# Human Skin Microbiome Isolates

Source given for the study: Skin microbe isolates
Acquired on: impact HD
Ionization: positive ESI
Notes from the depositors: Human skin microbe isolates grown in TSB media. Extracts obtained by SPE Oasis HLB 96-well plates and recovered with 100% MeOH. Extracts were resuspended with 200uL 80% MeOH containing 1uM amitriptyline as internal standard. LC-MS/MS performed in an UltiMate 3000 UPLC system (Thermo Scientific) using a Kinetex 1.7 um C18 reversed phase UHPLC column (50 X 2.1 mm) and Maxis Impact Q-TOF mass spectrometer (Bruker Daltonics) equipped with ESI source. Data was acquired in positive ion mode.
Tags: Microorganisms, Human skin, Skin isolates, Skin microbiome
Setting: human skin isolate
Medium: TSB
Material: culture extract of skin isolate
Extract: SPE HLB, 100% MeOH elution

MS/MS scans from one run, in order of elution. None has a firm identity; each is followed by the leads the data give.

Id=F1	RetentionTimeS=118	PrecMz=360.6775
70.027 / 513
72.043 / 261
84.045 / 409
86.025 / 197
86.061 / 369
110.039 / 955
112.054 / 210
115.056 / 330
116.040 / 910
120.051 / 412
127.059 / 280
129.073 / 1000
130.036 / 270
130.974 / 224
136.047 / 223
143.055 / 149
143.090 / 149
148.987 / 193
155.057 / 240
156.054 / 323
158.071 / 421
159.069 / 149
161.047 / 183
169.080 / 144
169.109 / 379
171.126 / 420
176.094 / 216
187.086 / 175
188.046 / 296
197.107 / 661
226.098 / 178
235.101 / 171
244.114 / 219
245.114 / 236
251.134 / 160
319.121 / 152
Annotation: Fragments with one fitting formula: 158.071 C9H8N3+, 84.045 C4H6NO+.

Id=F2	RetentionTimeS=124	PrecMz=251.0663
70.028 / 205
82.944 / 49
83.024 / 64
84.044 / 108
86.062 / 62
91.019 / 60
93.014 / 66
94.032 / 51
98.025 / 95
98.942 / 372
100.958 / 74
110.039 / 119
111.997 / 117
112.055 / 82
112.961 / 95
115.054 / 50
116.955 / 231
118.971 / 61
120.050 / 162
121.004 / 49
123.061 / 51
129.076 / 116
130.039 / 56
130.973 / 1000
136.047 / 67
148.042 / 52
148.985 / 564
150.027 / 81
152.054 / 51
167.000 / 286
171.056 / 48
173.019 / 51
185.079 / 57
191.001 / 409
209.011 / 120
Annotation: Fragments with one fitting formula: 115.054 C9H7+, 83.024 C3H3N2O+.

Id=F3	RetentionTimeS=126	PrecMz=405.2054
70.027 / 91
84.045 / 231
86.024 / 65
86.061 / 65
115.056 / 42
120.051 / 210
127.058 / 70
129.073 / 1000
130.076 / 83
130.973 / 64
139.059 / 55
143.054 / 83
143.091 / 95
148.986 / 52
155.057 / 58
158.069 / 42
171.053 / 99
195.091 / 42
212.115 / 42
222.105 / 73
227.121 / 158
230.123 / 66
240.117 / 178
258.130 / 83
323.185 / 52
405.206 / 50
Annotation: Likely magnesium adduct ion: MgC14H34N2O8Na+. Estimated probability 0.58.

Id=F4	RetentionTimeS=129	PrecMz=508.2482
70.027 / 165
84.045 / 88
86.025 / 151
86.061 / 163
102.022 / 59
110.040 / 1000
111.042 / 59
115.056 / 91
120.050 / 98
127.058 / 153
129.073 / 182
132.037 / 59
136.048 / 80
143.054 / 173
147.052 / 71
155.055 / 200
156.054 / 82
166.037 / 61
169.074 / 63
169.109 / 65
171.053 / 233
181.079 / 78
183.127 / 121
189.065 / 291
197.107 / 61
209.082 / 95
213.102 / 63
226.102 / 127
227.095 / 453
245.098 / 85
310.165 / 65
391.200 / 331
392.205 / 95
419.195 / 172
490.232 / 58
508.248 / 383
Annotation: Fragments with one fitting formula: 169.109 C7H13N4O+, 84.045 C4H6NO+.

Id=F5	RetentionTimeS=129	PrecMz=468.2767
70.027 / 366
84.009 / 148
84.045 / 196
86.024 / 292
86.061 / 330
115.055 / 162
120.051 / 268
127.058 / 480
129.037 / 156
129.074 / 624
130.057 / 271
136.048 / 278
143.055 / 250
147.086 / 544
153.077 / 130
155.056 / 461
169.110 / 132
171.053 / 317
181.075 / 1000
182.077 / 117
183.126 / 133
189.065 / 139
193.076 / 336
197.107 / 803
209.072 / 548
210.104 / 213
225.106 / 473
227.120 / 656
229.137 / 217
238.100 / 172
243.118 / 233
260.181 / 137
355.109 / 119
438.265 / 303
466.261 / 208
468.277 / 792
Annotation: Neutral losses: CH2O to 438.265. Fragments with one fitting formula: 153.077 C6H9N4O+, 84.045 C4H6NO+.

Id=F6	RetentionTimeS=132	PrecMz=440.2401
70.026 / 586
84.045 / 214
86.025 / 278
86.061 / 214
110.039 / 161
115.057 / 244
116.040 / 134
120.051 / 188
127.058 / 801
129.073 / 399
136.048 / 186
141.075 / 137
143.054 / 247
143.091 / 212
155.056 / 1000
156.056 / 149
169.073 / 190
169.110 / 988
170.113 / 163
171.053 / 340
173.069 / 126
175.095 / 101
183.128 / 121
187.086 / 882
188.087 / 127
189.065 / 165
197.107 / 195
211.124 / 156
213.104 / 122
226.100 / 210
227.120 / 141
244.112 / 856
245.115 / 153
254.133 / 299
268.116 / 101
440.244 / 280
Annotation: Fragments with one fitting formula: 84.045 C4H6NO+.

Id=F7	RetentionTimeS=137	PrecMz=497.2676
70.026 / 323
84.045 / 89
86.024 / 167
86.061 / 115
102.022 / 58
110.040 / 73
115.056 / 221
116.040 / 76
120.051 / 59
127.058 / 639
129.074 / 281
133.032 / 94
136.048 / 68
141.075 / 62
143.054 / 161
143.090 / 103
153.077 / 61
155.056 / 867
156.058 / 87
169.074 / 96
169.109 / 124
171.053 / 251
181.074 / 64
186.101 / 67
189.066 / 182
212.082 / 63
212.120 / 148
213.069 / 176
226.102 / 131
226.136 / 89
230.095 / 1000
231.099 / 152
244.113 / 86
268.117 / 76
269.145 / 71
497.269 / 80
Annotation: Fragments with one fitting formula: 153.077 C6H9N4O+.

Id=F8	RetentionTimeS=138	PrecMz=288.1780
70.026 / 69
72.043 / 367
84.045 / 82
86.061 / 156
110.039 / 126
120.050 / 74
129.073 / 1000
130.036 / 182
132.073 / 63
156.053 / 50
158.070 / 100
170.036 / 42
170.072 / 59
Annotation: Likely magnesium adduct ion: MgC13H28O5+. Estimated probability 0.64.

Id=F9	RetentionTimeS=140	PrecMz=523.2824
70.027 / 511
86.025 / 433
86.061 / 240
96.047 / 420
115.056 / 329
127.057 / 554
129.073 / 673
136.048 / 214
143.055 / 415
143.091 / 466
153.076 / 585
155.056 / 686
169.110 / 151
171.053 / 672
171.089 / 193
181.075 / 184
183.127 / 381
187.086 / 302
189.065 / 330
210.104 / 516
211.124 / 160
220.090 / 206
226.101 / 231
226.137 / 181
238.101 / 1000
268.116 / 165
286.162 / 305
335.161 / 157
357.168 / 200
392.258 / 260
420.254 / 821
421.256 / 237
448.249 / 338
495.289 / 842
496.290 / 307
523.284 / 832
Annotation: Neutral losses: C2H5NO2 to 448.249. Fragments with one fitting formula: 153.076 C5H13O5+.

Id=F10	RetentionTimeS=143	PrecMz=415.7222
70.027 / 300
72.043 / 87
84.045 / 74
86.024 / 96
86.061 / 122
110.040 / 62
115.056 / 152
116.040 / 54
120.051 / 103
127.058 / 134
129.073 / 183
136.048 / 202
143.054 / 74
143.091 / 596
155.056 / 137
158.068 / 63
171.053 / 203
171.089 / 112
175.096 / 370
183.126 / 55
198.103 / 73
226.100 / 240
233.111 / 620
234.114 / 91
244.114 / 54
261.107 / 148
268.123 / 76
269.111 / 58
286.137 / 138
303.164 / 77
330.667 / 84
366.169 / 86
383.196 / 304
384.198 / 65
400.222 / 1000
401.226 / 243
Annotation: Fragments with one fitting formula: 86.024 C3H4NO2+, 84.045 C4H6NO+.

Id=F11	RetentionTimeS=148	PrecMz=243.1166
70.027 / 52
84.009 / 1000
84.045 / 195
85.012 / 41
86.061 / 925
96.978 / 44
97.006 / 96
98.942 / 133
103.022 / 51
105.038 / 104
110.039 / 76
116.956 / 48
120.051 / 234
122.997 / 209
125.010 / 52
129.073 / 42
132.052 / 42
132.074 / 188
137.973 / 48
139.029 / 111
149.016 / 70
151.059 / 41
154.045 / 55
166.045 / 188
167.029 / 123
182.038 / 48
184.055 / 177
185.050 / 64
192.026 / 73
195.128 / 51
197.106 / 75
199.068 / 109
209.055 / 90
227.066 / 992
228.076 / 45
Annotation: Fragments with one fitting formula: 84.045 C4H6NO+, 84.009 C3H2NO2+.

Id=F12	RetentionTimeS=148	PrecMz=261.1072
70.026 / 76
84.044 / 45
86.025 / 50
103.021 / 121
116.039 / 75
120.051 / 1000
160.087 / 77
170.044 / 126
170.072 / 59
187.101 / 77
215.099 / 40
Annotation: Neutral losses: C3H9NO2 to 170.044.

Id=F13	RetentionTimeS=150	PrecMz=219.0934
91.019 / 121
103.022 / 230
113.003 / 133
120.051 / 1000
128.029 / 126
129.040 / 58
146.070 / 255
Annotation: Likely inorganic or metal-containing ion. A better scan would help confirm this. Estimated probability 0.78.

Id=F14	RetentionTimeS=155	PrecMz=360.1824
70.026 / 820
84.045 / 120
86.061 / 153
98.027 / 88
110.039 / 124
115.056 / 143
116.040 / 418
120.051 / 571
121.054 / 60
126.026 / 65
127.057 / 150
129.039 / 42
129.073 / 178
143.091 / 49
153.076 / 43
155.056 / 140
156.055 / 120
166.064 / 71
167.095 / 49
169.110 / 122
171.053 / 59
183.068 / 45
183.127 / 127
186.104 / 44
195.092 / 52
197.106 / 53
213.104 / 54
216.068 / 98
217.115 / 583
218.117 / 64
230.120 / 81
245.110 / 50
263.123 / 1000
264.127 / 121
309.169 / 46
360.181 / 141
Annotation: Fragments with one fitting formula: 156.055 C9H6N3+, 84.045 C4H6NO+.

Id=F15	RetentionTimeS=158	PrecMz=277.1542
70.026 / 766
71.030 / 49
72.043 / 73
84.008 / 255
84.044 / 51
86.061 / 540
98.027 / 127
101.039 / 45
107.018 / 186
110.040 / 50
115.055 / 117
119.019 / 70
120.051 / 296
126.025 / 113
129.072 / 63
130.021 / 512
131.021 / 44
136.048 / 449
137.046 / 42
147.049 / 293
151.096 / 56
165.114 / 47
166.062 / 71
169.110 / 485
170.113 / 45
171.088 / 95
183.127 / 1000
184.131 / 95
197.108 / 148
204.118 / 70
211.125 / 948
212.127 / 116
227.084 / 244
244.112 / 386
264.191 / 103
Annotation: Fragments with one fitting formula: 84.044 C4H6NO+, 84.008 C3H2NO2+.

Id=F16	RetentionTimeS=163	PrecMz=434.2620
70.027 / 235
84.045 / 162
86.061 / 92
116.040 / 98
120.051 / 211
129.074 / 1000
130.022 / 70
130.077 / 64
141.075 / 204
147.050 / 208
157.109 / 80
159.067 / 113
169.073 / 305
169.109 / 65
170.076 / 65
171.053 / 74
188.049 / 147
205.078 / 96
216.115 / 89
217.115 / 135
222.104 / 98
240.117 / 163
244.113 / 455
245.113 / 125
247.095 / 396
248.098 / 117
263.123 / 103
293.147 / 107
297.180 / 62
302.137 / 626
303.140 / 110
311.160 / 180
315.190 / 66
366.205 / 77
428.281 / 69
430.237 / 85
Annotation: Fragments with one fitting formula: 159.067 C8H7N4+, 157.109 C6H13N4O+.
